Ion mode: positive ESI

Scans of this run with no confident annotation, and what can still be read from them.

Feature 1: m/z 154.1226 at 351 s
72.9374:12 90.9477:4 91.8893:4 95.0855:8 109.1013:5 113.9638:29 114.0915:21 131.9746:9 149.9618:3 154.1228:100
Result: Ion formula probably C9H16NO+.

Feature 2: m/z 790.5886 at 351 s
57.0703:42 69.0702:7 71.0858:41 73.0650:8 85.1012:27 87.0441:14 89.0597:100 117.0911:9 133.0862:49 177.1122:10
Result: Ion C39H84NO14+, likely [M+NH4]+ of C39H80O14; structure open.
Structure candidates for C39H80O14 [M+NH4]+, most likely first: CCCCCCCCCCCCCOCCOCCOCCOCCOCCOCCOCCOCCOCCOCCOCCOCCOCCO, p=26% | CC(C)CCCCCCCCCCOCCOCCOCCOCCOCCOCCOCCOCCOCCOCCOCCOCCOCCO, p=5% | not listed, p=69%

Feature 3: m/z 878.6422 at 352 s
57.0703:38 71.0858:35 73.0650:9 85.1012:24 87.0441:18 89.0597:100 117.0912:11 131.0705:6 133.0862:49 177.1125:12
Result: [M+NH4]+ of C43H88O16; a weak lead is CCCCCCCCCCCCCOCCOCCOCCOCCOCCOCCOCCOCCOCCOCCOCCOCCOCCOCCOCCO or something close to it.
Structure candidates for C43H88O16 [M+NH4]+, most likely first: CCCCCCCCCCCCCOCCOCCOCCOCCOCCOCCOCCOCCOCCOCCOCCOCCOCCOCCOCCO, p=28% | CC(C)CCCCCCCCCCOCCOCCOCCOCCOCCOCCOCCOCCOCCOCCOCCOCCOCCOCCOCCO, p=7% | not listed, p=65%

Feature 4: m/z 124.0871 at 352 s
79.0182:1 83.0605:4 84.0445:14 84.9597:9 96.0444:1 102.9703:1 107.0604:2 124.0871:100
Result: Ion formula probably C6H10N3+.

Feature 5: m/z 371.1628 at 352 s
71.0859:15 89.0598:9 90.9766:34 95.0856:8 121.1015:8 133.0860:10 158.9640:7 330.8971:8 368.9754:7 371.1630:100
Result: Ion formula probably C25H23O3+. May be an in-source fragment.

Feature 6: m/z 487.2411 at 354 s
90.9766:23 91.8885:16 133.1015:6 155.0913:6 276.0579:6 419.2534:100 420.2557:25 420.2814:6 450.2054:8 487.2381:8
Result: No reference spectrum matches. Formula: undetermined. Fragments with one fitting formula: 133.1015 C10H13+.

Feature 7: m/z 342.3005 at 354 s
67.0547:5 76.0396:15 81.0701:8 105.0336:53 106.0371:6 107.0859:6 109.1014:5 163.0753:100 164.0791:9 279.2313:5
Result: Ion formula probably C20H40NO3+.

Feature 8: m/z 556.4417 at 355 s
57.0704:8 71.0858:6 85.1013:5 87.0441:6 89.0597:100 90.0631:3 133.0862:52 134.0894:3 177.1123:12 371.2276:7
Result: [M+NH4]+ of C28H58O9; probably Octaethylene glycol monododecyl ether, CCCCCCCCCCCCOCCOCCOCCOCCOCCOCCOCCOCCO or a near isomer. Likely class: Organooxygen compounds.
Structure candidates for C28H58O9 [M+NH4]+, most likely first: Octaethylene glycol monododecyl ether, CCCCCCCCCCCCOCCOCCOCCOCCOCCOCCOCCOCCO, p=73% | not listed, p=27%
